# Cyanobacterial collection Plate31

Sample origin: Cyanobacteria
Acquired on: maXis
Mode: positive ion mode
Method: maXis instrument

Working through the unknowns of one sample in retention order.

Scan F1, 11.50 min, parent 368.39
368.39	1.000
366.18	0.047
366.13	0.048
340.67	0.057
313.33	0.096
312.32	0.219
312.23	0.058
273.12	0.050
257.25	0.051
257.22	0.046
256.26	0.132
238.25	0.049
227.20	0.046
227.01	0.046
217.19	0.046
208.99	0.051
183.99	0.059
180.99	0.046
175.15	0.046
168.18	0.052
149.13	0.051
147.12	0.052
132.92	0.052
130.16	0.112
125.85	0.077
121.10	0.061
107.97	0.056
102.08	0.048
Tentative composition C24H50NO+.

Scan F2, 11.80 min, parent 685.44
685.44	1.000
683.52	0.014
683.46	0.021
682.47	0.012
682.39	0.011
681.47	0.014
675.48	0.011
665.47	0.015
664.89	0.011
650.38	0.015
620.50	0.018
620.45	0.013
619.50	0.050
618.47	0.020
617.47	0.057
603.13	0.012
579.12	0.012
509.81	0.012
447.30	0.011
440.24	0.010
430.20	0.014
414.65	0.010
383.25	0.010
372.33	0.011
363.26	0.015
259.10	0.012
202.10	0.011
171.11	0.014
Ion formula C42H63NaO4P+; adduct and structure open. This ion alone may not settle the call.

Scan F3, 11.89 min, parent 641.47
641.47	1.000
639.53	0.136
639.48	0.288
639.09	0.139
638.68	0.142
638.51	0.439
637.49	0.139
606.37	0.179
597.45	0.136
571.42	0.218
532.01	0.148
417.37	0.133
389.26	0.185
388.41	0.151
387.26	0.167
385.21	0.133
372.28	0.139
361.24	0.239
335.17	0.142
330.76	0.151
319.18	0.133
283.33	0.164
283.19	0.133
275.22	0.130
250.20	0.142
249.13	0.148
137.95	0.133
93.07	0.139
Tentative composition C40H65O6+. A better scan would help confirm this.
